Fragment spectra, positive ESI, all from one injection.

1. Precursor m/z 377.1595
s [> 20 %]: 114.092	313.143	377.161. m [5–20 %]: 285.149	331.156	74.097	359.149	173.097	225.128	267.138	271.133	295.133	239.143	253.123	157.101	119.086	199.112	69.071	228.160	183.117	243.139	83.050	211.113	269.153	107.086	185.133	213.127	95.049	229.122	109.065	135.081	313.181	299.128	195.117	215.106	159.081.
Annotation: Ion C20H25O7+, likely [M+H]+ of C20H24O7; structure open. tR 5.2 min.
Peak assignments: m/z 377.161 precursor; m/z 359.149 C20H23O6+; m/z 331.156 C19H23O5+; m/z 313.143 C19H21O4+; m/z 299.128 C18H19O4+; m/z 295.133 C19H19O3+; m/z 285.149 C18H21O3+; m/z 271.133 C17H19O3+; m/z 269.153 C18H21O2+; m/z 267.138 C18H19O2+; m/z 253.123 C17H17O2+; m/z 243.139 C16H19O2+; m/z 239.143 C17H19O+; m/z 229.122 C15H17O2+; m/z 225.128 C16H17O+; m/z 215.106 C14H15O2+; m/z 213.127 C15H17O+; m/z 211.113 C15H15O+; m/z 199.112 C14H15O+; m/z 195.117 C15H15+; m/z 185.133 C14H17+; m/z 183.117 C14H15+; m/z 173.097 C12H13O+; m/z 159.081 C11H11O+; m/z 157.101 C12H13+; m/z 135.081 C9H11O+; m/z 119.086 C9H11+; m/z 109.065 C7H9O+; m/z 107.086 C8H11+; m/z 95.049 C6H7O+; m/z 83.050 C5H7O+; m/z 69.071 C5H9+

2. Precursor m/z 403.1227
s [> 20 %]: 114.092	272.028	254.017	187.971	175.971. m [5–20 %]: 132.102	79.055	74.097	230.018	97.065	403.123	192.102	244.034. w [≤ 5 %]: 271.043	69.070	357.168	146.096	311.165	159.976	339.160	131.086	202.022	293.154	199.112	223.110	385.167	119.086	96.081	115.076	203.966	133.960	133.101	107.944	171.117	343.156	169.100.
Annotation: Small ions: 132.102 C6H14NO2+, 114.092 C6H12NO+, 97.065 C6H9O+, 79.055 C6H7+, 74.097 C4H12N+. tR 5.4 min.

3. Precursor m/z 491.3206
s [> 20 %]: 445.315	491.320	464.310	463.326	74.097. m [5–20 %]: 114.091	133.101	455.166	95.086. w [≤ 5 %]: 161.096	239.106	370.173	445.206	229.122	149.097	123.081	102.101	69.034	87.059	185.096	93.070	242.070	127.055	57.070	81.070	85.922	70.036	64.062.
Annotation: Ion C24H44N4NaO5+, likely [M+Na]+ of C24H44N4O5; structure open. Another ion of the same compound would help confirm this. tR 5.4 min.
Peak assignments: m/z 491.320 precursor; m/z 464.310 C23H43N3NaO5+; m/z 463.326 C23H44N4NaO4+; m/z 445.315 C23H42N4NaO3+; m/z 185.096 C13H13O+; m/z 161.096 C11H13O+; m/z 149.097 C10H13O+; m/z 133.101 C10H13+; m/z 127.055 C10H7+; m/z 123.081 C8H11O+; m/z 114.091 C6H12NO+; m/z 95.086 C7H11+; m/z 93.070 C7H9+; m/z 81.070 C6H9+; m/z 74.097 C4H12N+; m/z 69.034 C4H5O+; m/z 57.070 C4H9+

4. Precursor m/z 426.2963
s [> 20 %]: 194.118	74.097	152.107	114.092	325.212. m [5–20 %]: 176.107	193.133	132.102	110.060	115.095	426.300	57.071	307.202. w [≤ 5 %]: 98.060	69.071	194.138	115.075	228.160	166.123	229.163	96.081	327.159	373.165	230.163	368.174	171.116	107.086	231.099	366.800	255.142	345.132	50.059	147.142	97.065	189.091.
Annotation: Ranked ion formulas (unconfirmed): C22H40N3O5+ 0.72. If right, neutral C22H39N3O5, [M+H]+. If C22H40N3O5+: fragments: 325.212 C17H29N2O4+, 307.202 C17H27N2O3+, 194.118 C11H16NO2+, 193.133 C11H17N2O+, 176.107 C11H14NO+, 152.107 C9H14NO+, 132.102 C6H14NO2+, 114.092 C6H12NO+, 110.060 C6H8NO+, 98.060 C5H8NO+, 74.097 C4H12N+, 69.071 C5H9+, 57.071 C4H9+. tR 5.3 min.

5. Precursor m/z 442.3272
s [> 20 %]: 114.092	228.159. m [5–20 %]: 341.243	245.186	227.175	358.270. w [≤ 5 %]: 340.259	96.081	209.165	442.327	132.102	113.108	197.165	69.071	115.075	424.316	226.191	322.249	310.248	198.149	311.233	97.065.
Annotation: Ion C23H44N3O5+, likely [M+H]+ of C23H43N3O5; structure open. tR 5.3 min.
Peak assignments: m/z 442.327 precursor; m/z 341.243 C18H33N2O4+; m/z 245.186 C12H25N2O3+; m/z 228.159 C12H22NO3+; m/z 227.175 C12H23N2O2+; m/z 209.165 C12H21N2O+; m/z 132.102 C6H14NO2+; m/z 114.092 C6H12NO+; m/z 96.081 C6H10N+

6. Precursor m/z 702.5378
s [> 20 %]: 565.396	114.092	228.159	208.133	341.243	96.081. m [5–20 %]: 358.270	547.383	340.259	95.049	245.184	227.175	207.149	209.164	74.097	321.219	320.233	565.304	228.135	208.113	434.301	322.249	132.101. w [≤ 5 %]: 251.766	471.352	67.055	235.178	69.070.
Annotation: Small ions: 114.092 C6H12NO+, 96.081 C6H10N+, 95.049 C6H7O+, 74.097 C4H12N+. tR 5.3 min.

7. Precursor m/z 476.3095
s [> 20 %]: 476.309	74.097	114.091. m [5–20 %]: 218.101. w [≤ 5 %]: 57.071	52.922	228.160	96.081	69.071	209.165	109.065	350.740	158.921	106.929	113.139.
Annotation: Ion C24H43N3NaO5+, likely [M+Na]+ of C24H43N3O5; structure open. Another ion of the same compound would help confirm this. tR 5.4 min.
Peak assignments: m/z 476.309 precursor; m/z 228.160 C12H22NO3+; m/z 218.101 C7H17NNaO5+; m/z 209.165 C12H21N2O+; m/z 114.091 C6H12NO+; m/z 109.065 C7H9O+; m/z 96.081 C6H10N+; m/z 74.097 C4H12N+; m/z 69.071 C5H9+; m/z 57.071 C4H9+

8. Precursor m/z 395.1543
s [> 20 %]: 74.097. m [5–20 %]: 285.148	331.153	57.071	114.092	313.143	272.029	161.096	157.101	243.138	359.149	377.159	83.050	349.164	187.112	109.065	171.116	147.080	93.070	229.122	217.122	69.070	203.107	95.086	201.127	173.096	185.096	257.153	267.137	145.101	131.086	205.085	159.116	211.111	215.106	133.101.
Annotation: Small ions: 147.080 C10H11O+, 145.101 C11H13+, 133.101 C10H13+, 131.086 C10H11+, 114.092 C6H12NO+, 109.065 C7H9O+, 95.086 C7H11+, 93.070 C7H9+, 83.050 C5H7O+, 74.097 C4H12N+, 69.070 C5H9+. tR 5.1 min.

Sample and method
Source given for the study: environmental samples
MS platform: Q Exactive
Study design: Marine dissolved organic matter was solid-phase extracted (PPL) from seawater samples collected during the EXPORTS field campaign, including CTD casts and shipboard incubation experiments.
Method: LC-MS/MS positive mode, Q Exactive
Material: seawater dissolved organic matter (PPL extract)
Setting: shipboard incubation experiment
Title: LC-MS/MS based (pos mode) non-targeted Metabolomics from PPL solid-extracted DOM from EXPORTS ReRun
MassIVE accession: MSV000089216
